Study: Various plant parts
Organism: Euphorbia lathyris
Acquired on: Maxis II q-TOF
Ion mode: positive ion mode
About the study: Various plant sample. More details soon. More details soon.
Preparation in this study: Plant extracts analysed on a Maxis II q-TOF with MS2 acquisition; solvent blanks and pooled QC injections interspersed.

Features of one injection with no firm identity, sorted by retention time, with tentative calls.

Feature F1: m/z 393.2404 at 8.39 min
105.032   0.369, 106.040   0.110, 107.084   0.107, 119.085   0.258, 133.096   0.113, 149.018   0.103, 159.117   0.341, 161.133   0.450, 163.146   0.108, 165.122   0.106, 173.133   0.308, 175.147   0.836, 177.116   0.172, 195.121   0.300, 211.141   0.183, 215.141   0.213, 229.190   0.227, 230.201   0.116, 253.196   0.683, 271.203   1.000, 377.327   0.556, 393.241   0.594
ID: Best ion formula, uncertain: C26H33O3+. Another ion of the same compound would help confirm this.

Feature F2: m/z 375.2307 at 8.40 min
105.033   0.264 C7H5O+, 105.067   0.065, 107.086   0.067, 125.060   0.058 C7H9O2+, 145.102   0.067, 155.087   0.059, 157.102   0.067, 159.083   0.094, 169.080   0.079, 171.084   0.056, 187.098   0.116, 197.130   0.079 C15H17+ (loss of C11H14O2), 211.147   0.337 C16H19+ (loss of C10H12O2), 213.164   0.092 C16H21+ (loss of C10H10O2), 229.114   0.097, 253.193   0.930 C19H25+ (loss of C7H6O2), 253.223   0.057, 254.191   0.133, 269.185   0.151, 298.188   0.129, 299.199   0.081 C20H27O2+ (loss of C6H4), 375.230   1.000 C26H31O2+ (precursor)
ID: Best ion formula, uncertain: C26H31O2+. Estimated probability 0.81.
Possible structures (probability): CC12CCC=CC1=CC=C1C2CCC2(C)C(OC(=O)c3ccccc3)CCC12 as [M+H]+ (0.06); testosterone benzoate, CC12CCC(=O)C=C1CCC1C2CCC2(C)C(OC(=O)c3ccccc3)CCC12 as [M+H-H2O]+ (0.05); not listed (0.89)

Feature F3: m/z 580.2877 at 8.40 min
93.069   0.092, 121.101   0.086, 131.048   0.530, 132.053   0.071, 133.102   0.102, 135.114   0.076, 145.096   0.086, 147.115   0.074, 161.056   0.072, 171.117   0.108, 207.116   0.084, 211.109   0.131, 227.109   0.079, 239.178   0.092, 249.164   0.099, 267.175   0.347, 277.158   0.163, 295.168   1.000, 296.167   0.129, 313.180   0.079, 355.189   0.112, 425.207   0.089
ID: Fragments with one fitting formula: 145.096 C6H13N2O2+, 93.069 C7H9+.

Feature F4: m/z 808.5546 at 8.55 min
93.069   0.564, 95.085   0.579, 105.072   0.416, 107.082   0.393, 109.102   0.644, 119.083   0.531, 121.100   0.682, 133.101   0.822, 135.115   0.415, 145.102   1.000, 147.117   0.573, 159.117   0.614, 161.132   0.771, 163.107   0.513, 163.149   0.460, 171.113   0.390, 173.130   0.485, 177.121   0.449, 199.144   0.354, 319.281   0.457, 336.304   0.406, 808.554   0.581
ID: Fragments with one fitting formula: 147.117 C11H15+, 95.085 C7H11+, 93.069 C7H9+.

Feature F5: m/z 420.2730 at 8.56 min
109.100   0.064 C8H13+, 133.101   0.042, 185.096   0.040 C13H13O+, 199.147   0.055 C15H19+, 201.126   0.041 C14H17O+, 213.130   0.043, 215.139   0.041, 227.141   0.095 C16H19O+ (loss of C8H19NO4), 241.159   0.104, 281.189   0.041, 283.204   1.000 C20H27O+ (loss of C4H11NO4), 284.208   0.114, 301.211   0.076, 343.227   0.186 C22H31O3+ (loss of C2H7NO2), 385.348   0.068
ID: Likely formula C24H34O5 ([M+NH4]+, ion C24H38NO5+). Estimated probability 0.87.
Possible structures for C24H34O5 [M+NH4]+ (probability): 6alpha,7beta-diacetoxyvouacapane, CC(=O)OC1C(OC(C)=O)C2C(C)(C)CCCC2(C)C2Cc3occc3C(C)C12 (0.20); not listed (0.80)

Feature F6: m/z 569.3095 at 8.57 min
107.048   0.315 C7H7O+, 107.086   0.073 C8H11+, 149.096   0.301 C10H13O+, 161.098   0.111, 173.095   0.085 C12H13O+, 189.088   0.068, 195.117   0.091 C15H15+, 223.110   0.072 C16H15O+, 227.104   0.067, 233.129   0.071, 237.162   0.075 C18H21+, 241.144   0.097, 247.149   0.126, 251.142   0.085 C18H19O+, 265.156   0.319 C19H21O+, 275.141   0.174 C20H19O+, 283.167   0.176 C19H23O2+, 293.150   0.568, 311.163   1.000 C20H23O3+, 312.166   0.149, 329.171   0.143, 385.198   0.169 C23H29O5+ (loss of C10H16O3)
ID: Best ion formula, uncertain: C33H45O8+. Estimated probability 0.79.

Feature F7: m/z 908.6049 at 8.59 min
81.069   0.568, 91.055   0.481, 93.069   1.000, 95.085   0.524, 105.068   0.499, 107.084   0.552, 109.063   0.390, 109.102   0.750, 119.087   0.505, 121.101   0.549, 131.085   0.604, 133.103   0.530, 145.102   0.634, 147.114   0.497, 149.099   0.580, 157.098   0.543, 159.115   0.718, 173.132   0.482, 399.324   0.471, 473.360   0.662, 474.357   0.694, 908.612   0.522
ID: Fragments with one fitting formula: 173.132 C13H17+, 159.115 C12H15+, 131.085 C10H11+, 95.085 C7H11+, 93.069 C7H9+, 81.069 C6H9+.

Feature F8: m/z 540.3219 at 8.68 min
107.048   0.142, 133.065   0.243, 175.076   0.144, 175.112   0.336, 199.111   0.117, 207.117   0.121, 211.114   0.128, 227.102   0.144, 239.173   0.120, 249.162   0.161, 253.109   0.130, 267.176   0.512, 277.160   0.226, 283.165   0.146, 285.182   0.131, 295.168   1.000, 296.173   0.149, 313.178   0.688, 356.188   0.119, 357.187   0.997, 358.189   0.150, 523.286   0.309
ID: No annotation.

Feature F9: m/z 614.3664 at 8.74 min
107.049   0.159 C7H7O+, 149.094   0.090 C10H13O+, 175.075   0.100 C11H11O2+, 197.098   0.093, 199.110   0.075 C14H15O+, 223.108   0.080, 227.106   0.177 C15H15O2+, 237.162   0.121 C18H21+, 247.147   0.089 C19H19+, 251.107   0.079 C17H15O2+, 253.121   0.097 C17H17O2+, 255.173   0.085 C18H23O+, 263.142   0.093 C19H19O+, 265.157   0.339 C19H21O+, 275.139   0.137, 283.166   0.297 C19H23O2+, 293.151   0.476 C20H21O2+, 311.162   1.000 C20H23O3+, 312.164   0.121, 329.177   0.273 C23H23NO+•, 413.227   0.092, 431.239   0.233 C25H35O6+ (loss of C10H17NO2)
ID: Best ion formula, uncertain: C35H52NO8+. Estimated probability 0.78.

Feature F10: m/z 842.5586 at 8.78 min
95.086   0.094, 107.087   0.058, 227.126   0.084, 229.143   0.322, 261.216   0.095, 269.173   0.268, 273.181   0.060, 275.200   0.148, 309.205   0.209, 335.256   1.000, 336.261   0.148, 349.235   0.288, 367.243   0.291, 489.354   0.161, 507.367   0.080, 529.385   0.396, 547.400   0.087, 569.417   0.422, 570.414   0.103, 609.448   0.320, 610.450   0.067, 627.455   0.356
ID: Fragments with one fitting formula: 95.086 C7H11+.

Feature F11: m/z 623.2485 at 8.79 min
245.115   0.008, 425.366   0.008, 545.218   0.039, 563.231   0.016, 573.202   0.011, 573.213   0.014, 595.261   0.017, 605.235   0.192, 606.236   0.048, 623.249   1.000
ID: Candidate ion formulas, none certain: C38H36N2NaO5+ 0.21. Losses from the precursor: H2O to 605.235.

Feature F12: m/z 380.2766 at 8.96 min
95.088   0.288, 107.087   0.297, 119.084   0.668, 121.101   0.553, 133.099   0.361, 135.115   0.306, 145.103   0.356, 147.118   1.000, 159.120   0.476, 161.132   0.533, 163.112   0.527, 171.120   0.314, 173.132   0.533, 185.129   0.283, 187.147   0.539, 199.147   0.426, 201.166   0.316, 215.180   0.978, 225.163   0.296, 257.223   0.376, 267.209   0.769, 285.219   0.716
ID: Best ion formula, uncertain: C22H38NO4+.

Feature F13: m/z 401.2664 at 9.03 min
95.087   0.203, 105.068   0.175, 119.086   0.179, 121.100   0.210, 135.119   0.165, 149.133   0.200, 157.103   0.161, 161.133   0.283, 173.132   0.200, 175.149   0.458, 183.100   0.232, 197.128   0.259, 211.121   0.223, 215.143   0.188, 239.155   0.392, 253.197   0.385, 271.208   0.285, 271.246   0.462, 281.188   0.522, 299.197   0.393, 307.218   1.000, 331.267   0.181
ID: Best ion formula, uncertain: C25H37O4+.

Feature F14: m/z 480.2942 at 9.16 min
133.101   0.093, 147.118   0.108, 159.116   0.108 C12H15+, 161.130   0.097, 173.131   0.146 C13H17+, 189.126   0.090 C13H17O+, 227.178   0.245 C17H23+, 229.159   0.111, 245.188   0.176 C17H25O+, 251.178   0.099 C19H23+, 255.174   0.227 C18H23O+, 269.189   0.480 C19H25O+, 271.205   1.000 C19H27O+, 272.208   0.152, 287.200   0.625 C19H27O2+ (loss of C7H15NO5), 297.185   0.247, 315.195   0.339 C20H27O3+ (loss of C6H15NO4), 357.242   0.102 C23H33O3+ (loss of C3H9NO4), 375.252   0.652 C23H35O4+ (loss of C3H7NO3), 376.255   0.095, 403.247   0.099 C24H35O5+ (loss of C2H7NO2), 426.379   0.098
ID: Best ion formula, uncertain: C26H42NO7+. Estimated probability 0.59.

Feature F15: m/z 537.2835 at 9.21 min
95.048   0.075 C6H7O+, 107.048   0.400 C7H7O+, 133.085   0.113, 149.094   0.276, 163.107   0.074, 175.077   0.124, 189.090   0.343 C12H13O2+, 195.114   0.079, 197.131   0.074 C15H17+, 221.136   0.069, 233.136   0.070 C11H21O5+, 247.147   0.079 C19H19+, 251.107   0.084, 265.159   0.204 C19H21O+, 267.135   0.070 C18H19O2+, 293.150   0.355 C20H21O2+, 295.167   0.200 C20H23O2+, 311.164   0.334 C20H23O3+, 313.179   1.000 C20H25O3+, 313.222   0.094, 314.183   0.162, 537.287   0.339 C32H41O7+ (precursor)
ID: Best ion formula, uncertain: C32H41O7+. Estimated probability 0.55.
